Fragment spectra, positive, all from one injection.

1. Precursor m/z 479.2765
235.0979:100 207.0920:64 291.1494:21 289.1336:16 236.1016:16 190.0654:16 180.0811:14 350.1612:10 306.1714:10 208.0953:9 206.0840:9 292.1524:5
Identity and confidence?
Ion C26H35N6O3+, likely [M+NH4]+ of C26H31N5O3; structure open. Likely class: Benzene and substituted derivatives. Eluted at 4.3 min.
Structure candidates for C26H31N5O3 [M+NH4]+, most likely first: Abitesartan, CCCCC(=O)N(Cc1ccc(-c2ccccc2-c2nn[nH]n2)cc1)CC1(C(=O)O)CCCC1 44%; something else 56%
Fragment ions: 350.1612 = C19H20N5O2+; 306.1714 = C18H20N5+; 291.1494 = C19H19N2O+; 289.1336 = C19H17N2O+; 235.0979 = C14H11N4+; 207.0920 = C14H11N2+; 190.0654 = C14H8N+; 180.0811 = C13H10N+

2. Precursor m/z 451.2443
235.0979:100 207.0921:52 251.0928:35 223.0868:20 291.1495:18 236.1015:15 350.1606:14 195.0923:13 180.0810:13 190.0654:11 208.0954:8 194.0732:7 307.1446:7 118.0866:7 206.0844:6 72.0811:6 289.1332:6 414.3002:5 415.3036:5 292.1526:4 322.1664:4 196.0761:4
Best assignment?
[M+H]+ of C24H30N6O3; a weak lead is CCCCC(=O)N(Cc1ccc(-c2ccccc2-c2nn[nH]n2)cc1)C(C(=O)O)C(C)(C)N or something close to it. Eluted at 4.3 min.
Fragment ions: 350.1606 = C19H20N5O2+; 322.1664 = C18H20N5O+; 307.1446 = C19H19N2O2+; 291.1495 = C19H19N2O+; 289.1332 = C19H17N2O+; 251.0928 = C14H11N4O+; 235.0979 = C14H11N4+; 223.0868 = C14H11N2O+; 207.0921 = C14H11N2+; 196.0761 = C13H10NO+; 195.0923 = C13H11N2+; 190.0654 = C14H8N+; 180.0810 = C13H10N+; 118.0866 = C5H12NO2+; 72.0811 = C4H10N+

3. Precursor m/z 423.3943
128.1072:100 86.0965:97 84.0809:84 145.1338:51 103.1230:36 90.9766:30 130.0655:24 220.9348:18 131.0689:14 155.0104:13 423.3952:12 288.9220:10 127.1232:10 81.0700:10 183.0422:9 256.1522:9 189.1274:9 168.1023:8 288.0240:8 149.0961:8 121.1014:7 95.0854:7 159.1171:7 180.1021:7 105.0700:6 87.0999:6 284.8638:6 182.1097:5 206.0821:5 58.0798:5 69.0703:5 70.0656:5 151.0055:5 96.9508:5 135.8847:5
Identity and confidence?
Best ion formula, uncertain: C26H51N2O2+. Eluted at 4.4 min.
Fragment ions: 423.3952 = C26H51N2O2+ precursor; 189.1274 = C13H17O+; 180.1021 = C10H14NO2+; 168.1023 = C9H14NO2+; 159.1171 = C12H15+; 149.0961 = C10H13O+; 145.1338 = C7H17N2O+; 130.0655 = C9H8N+; 128.1072 = C7H14NO+; 127.1232 = C7H15N2+; 121.1014 = C9H13+; 105.0700 = C8H9+; 103.1230 = C5H15N2+; 95.0854 = C7H11+; 86.0965 = C5H12N+; 84.0809 = C5H10N+; 81.0700 = C6H9+; 70.0656 = C4H8N+; 69.0703 = C5H9+

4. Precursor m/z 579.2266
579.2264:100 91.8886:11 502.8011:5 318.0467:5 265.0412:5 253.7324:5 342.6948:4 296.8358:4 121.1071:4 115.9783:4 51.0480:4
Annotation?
The ion is C33H33FN2NaO5+. Another ion of the same compound would help confirm this. Eluted at 4.4 min.

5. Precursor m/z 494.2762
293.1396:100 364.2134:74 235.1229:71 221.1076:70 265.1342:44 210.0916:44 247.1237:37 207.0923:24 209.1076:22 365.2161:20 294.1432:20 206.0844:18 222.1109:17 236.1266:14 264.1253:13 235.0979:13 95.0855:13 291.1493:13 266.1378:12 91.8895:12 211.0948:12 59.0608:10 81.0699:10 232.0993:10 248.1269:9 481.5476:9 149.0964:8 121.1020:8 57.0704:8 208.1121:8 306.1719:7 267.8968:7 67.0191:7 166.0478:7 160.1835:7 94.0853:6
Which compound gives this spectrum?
Fragments with one fitting formula: 149.0964 C10H13O+, 121.1020 C9H13+, 95.0855 C7H11+, 81.0699 C6H9+, 59.0608 C2H7N2+, 57.0704 C4H9+. Candidate ion formulas, none certain: C27H36N5O4+ 0.12. Eluted at 4.4 min.

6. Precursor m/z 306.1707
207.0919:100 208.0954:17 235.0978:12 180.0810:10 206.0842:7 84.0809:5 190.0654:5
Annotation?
Ion C18H20N5+, likely [M+H]+ of C18H19N5; structure open. Likely class: Benzene and substituted derivatives. Eluted at 4.5 min.
Structure candidates for C18H19N5 [M+H]+, most likely first: C=CCN(C)Cc1ccc(-c2ccccc2-c2nn[nH]n2)cc1 (in silico) 6%; CC(C)C=NCc1ccc(-c2ccccc2-c2nn[nH]n2)cc1 5%; something else 89%
Fragment ions: 235.0978 = C14H11N4+ loss of C4H9N; 207.0919 = C14H11N2+ loss of C4H9N3; 190.0654 = C14H8N+; 180.0810 = C13H10N+; 84.0809 = C5H10N+

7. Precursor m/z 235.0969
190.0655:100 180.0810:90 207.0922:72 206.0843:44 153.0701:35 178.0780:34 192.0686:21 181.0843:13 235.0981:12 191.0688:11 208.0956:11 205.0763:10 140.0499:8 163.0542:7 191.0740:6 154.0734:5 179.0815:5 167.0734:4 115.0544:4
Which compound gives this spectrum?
Ion C14H11N4+, likely [M+H]+ of C14H10N4; structure open. Eluted at 4.5 min.

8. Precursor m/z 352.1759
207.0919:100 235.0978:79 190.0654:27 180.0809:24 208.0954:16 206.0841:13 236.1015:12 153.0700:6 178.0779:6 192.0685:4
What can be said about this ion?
Tentatively CC(C)C(NCc1ccc(-c2ccccc2-c2nn[nH]n2)cc1)C(=O)O (C19H21N5O2, [M+H]+). Likely class: Carboxylic acids and derivatives. Eluted at 4.5 min.
Structure candidates for C19H21N5O2 [M+H]+, most likely first: CC(C)C(NCc1ccc(-c2ccccc2-c2nn[nH]n2)cc1)C(=O)O 60%; something else 40%
Fragment ions: 235.0978 = C14H11N4+; 207.0919 = C14H11N2+; 206.0841 = C14H10N2+•; 190.0654 = C14H8N+; 180.0809 = C13H10N+; 153.0700 = C12H9+

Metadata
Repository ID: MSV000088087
